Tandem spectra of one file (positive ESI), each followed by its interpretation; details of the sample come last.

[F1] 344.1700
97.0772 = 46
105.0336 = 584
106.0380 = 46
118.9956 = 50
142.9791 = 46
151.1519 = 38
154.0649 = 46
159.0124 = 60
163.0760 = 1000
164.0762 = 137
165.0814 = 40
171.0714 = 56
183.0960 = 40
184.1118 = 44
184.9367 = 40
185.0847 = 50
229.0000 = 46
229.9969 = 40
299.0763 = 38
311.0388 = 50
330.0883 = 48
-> Ion formula probably C16H26NO7+. A better scan would help confirm this. RT 1.1 min.
Peak assignments: m/z 105.0336 C7H5O+ | m/z 118.9956 C3H3O5+ | m/z 154.0649 C11H8N+ | m/z 163.0760 C10H11O2+ | m/z 184.1118 C13H14N+

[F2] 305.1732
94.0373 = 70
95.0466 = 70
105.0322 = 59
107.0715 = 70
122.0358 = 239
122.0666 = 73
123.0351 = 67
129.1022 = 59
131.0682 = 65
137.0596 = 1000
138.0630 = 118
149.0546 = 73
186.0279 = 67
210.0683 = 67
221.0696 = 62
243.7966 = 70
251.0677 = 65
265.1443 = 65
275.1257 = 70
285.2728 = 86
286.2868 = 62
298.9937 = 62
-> Ion formula probably C18H25O4+. RT 2.1 min.
Peak assignments: m/z 105.0322 C7H5O+ | m/z 107.0715 C4H11O3+ | m/z 131.0682 C6H11O3+ | m/z 137.0596 C8H9O2+ | m/z 265.1443 C15H21O4+ loss of C3H4 | m/z 275.1257 C16H19O4+ loss of C2H6

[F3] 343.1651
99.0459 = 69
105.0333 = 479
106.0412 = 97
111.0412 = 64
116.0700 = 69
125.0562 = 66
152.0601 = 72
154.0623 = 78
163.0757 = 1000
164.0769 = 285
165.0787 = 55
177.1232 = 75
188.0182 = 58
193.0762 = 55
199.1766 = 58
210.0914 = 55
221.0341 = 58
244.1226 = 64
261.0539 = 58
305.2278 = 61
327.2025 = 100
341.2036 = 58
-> Ion formula probably C19H23N2O4+. A better scan would help confirm this. RT 2.2 min.
Peak assignments: m/z 105.0333 C7H5O+ | m/z 116.0700 C5H10NO2+ | m/z 125.0562 C2H9N2O4+ | m/z 163.0757 C10H11O2+ | m/z 177.1232 C7H17N2O3+ | m/z 193.0762 C13H9N2+ | m/z 210.0914 C14H12NO+

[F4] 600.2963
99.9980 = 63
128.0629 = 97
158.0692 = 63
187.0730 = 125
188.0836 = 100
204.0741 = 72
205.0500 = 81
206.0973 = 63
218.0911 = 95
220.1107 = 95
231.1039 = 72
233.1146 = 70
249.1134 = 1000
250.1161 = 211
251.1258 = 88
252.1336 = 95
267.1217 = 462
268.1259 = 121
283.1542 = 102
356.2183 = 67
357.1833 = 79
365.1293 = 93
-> Ion formula probably C29H46NO12+. A better scan would help confirm this. RT 2.7 min.
Peak assignments: m/z 187.0730 C12H11O2+ | m/z 205.0500 C11H9O4+ | m/z 206.0973 C15H12N+ | m/z 220.1107 C16H14N+ | m/z 233.1146 C14H17O3+ | m/z 251.1258 C14H19O4+ | m/z 267.1217 C14H19O5+ | m/z 283.1542 C15H23O5+ | m/z 356.2183 C22H30NO3+

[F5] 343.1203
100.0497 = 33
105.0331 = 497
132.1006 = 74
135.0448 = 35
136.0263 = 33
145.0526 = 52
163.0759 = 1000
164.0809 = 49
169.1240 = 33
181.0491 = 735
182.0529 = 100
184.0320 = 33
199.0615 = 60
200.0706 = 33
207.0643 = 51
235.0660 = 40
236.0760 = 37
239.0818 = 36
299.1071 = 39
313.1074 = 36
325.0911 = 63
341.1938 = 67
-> Ion formula probably C19H19O6+. A better scan would help confirm this. RT 2.7 min.
Peak assignments: m/z 105.0331 C7H5O+ | m/z 163.0759 C10H11O2+ | m/z 181.0491 C9H9O4+ | m/z 207.0643 C11H11O4+

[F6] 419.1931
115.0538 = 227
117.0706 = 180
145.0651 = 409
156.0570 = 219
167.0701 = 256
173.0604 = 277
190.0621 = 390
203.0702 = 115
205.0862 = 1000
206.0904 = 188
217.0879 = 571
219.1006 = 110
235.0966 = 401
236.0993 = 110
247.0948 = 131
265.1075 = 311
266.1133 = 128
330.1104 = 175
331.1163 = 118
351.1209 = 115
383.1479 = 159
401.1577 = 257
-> Likely metal adduct ion. RT 3.0 min.

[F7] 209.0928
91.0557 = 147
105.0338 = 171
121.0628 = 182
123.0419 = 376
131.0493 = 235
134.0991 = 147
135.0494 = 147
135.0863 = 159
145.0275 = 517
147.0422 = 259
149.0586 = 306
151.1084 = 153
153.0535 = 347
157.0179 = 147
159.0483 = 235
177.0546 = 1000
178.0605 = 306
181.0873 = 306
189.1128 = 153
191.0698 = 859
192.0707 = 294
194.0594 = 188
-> Ion formula probably C10H13N2O3+. A better scan would help confirm this. RT 3.0 min.

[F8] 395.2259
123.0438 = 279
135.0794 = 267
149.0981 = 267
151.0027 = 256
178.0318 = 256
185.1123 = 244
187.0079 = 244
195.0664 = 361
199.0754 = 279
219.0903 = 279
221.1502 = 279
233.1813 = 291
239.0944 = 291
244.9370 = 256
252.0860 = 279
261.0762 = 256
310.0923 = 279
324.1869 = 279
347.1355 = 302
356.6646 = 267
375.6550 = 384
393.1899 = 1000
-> Ion formula probably C18H35O9+. This ion alone may not settle the call. RT 3.1 min.

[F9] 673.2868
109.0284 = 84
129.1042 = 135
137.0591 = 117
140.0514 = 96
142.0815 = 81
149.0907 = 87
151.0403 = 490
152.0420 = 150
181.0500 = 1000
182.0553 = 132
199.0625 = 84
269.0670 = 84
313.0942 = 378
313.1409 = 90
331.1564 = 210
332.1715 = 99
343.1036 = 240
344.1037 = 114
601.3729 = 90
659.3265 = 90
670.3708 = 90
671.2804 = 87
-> Ion formula probably C35H45O13+. RT 3.4 min.
Peak assignments: m/z 109.0284 C6H5O2+ | m/z 137.0591 C8H9O2+ | m/z 181.0500 C9H9O4+ | m/z 269.0670 C12H13O7+ | m/z 313.1409 C19H21O4+ | m/z 331.1564 C12H27O10+ | m/z 343.1036 C15H19O9+
Candidates for C35H44O13 [M+H]+, with the chance of each: COc1cc(C(=O)OC2C(OCC3(C)CCCC4(C)C5=C(CCC34)C(=O)C3=C(C)C(=O)OC3C5)OC(CO)C(O)C2O)cc(OC)c1O (0.14) | none of these (0.86)

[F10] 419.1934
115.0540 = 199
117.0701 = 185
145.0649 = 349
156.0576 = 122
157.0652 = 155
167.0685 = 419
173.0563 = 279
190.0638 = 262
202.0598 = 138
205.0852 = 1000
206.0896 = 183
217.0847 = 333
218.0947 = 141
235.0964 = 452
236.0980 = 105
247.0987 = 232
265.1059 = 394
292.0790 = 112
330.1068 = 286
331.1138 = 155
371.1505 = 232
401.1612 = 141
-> Likely metal adduct ion. RT 3.6 min.

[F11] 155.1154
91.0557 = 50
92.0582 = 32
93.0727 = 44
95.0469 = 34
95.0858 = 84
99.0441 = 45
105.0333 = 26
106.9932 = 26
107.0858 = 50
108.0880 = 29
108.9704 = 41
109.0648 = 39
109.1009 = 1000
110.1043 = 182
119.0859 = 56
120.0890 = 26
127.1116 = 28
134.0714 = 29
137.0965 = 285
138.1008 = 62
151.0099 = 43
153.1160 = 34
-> Likely formula C8H14N2O ([M+H]+, ion C8H15N2O+). RT 4.2 min.

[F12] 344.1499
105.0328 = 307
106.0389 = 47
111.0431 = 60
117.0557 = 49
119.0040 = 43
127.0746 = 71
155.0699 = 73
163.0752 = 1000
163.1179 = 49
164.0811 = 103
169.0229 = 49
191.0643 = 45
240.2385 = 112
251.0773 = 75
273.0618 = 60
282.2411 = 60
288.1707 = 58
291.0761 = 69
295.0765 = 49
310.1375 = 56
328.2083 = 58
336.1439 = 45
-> Ion formula probably C19H22NO5+. RT 4.8 min.
Peak assignments: m/z 105.0328 C7H5O+ | m/z 111.0431 C6H7O2+ | m/z 117.0557 C5H9O3+ | m/z 127.0746 C7H11O2+ | m/z 155.0699 C8H11O3+ | m/z 163.0752 C10H11O2+

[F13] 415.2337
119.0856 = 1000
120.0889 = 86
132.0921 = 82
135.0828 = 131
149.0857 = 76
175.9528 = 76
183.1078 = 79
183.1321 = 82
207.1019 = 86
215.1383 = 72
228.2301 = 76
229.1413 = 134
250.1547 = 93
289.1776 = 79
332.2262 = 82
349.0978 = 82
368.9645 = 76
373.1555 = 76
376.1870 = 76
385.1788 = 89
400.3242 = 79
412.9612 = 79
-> Ion formula probably C27H31N2O2+. A better scan would help confirm this. RT 4.9 min.
Peak assignments: m/z 119.0856 C9H11+ | m/z 250.1547 C18H20N+

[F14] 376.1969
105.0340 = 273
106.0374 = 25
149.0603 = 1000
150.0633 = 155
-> Likely formula C17H26O8 ([M+NH4]+, ion C17H30NO8+). Likely class: Benzene and substituted derivatives. RT 5.4 min.
Peak assignments: m/z 105.0340 C7H5O+ | m/z 149.0603 C9H9O2+
Candidates for C17H26O8 [M+NH4]+, with the chance of each: O=C(OCCOCCOCCOCCOCCOO)c1ccccc1 (in silico) (0.11) | none of these (0.89)

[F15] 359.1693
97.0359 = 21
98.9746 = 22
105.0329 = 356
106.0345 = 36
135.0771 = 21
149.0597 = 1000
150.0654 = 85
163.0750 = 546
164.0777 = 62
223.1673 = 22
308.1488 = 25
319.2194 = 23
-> Ion formula probably C17H27O8+. This ion alone may not settle the call. RT 5.4 min.
Peak assignments: m/z 105.0329 C7H5O+ | m/z 149.0597 C9H9O2+ | m/z 163.0750 C10H11O2+

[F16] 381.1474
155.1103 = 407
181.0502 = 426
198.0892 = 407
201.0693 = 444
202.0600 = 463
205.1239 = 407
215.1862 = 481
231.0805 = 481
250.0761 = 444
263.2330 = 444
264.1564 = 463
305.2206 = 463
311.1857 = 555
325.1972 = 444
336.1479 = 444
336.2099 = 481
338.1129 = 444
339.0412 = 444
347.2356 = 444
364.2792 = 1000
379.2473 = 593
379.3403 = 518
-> Ion formula probably C17H26NaO8+. This ion alone may not settle the call. RT 5.4 min.

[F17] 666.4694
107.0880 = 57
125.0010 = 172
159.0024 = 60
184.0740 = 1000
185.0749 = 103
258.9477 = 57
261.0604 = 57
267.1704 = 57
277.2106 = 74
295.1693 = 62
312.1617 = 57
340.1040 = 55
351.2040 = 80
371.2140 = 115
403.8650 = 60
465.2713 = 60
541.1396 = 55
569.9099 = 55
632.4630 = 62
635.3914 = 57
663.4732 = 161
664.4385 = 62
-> Probably PC 26:0;O, C34H69NO9P, as [M]+. RT 6.4 min.
Peak assignments: m/z 295.1693 C20H23O2+ | m/z 351.2040 C20H32O3P+ | m/z 371.2140 C16H36O7P+

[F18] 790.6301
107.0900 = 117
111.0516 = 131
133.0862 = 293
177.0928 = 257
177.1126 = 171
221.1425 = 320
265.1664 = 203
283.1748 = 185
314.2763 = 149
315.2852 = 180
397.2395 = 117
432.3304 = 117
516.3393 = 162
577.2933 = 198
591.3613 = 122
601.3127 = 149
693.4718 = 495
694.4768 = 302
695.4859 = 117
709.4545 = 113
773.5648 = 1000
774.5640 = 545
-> Ion formula probably C44H89NO8P+. A better scan would help confirm this. RT 6.7 min.

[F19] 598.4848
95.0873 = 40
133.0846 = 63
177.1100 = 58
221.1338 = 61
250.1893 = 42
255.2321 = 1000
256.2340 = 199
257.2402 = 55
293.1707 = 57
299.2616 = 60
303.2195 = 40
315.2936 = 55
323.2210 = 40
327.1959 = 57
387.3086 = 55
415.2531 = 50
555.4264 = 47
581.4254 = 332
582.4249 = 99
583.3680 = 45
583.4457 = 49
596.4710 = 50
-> Ion formula probably C31H68NO9+. RT 7.0 min.
Peak assignments: m/z 221.1338 C17H17+ | m/z 255.2321 C16H31O2+ | m/z 293.1707 C17H25O4+ | m/z 323.2210 C19H31O4+
Candidates for C31H64O9 [M+NH4]+, with the chance of each: CCCCCCCCCCCCCOCCOCCOCCOCCOCCOCCOCCOCCOCC (0.36) | CCCCCCCCCCCCCCCOCCOCCOCCOCCOCCOCCOCCOCCO (0.07) | none of these (0.57)

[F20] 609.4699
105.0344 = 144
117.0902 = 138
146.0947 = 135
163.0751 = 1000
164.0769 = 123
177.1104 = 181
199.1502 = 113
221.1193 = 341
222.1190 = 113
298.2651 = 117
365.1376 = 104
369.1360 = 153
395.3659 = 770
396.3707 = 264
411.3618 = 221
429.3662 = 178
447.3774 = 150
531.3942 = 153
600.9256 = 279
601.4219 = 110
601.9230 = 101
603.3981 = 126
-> [M+Na]+ of C34H66O7; a weak lead is C=CCCCCCCCCCOCCOCCOCCOCCOCCOCCOCCCCCCCCCC=C or something close to it. This ion alone may not settle the call. RT 7.0 min.
Peak assignments: m/z 105.0344 C7H5O+ | m/z 117.0902 C6H13O2+ | m/z 163.0751 C10H11O2+ | m/z 429.3662 C27H50NaO2+ | m/z 447.3774 C27H52NaO3+

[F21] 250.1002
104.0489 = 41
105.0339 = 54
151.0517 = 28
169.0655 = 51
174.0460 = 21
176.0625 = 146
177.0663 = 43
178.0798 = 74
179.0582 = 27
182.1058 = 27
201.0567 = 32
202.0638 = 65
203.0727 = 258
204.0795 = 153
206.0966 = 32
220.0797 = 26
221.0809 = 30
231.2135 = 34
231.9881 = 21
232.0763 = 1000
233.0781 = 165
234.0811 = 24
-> Likely metal adduct ion. RT 7.3 min.

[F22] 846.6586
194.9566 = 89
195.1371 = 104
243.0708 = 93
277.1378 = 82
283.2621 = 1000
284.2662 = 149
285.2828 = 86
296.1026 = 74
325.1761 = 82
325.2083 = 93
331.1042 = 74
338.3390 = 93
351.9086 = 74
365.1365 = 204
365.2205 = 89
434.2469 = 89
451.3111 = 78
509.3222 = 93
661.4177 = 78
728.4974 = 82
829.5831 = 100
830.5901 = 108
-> Ion formula probably C43H92NO14+. A better scan would help confirm this. RT 7.5 min.
Peak assignments: m/z 195.1371 C12H19O2+ | m/z 243.0708 C7H15O9+ | m/z 283.2621 C18H35O2+ | m/z 325.1761 C21H25O3+ | m/z 338.3390 C22H44NO+ | m/z 365.2205 C28H29+
Candidates for C43H88O14 [M+NH4]+, with the chance of each: CCCCOC(C)COC(C)COC(C)COC(C)COC(C)COC(C)COC(C)COC(C)COC(C)COC(C)COC(C)COC(C)COC(C)CO (0.14) | CCCCOCC(C)OCC(C)OCC(C)OCC(C)OCC(C)OCC(C)OCC(C)OCC(C)OCC(C)OCC(C)OCC(C)OCC(C)OCC(C)O (in silico) (0.05) | none of these (0.81)

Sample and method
Organism: Homo sapiens
MS platform: maXis
Study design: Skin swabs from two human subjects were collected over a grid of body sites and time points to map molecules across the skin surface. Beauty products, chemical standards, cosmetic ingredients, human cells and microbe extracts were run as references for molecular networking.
Material: skin swab
Data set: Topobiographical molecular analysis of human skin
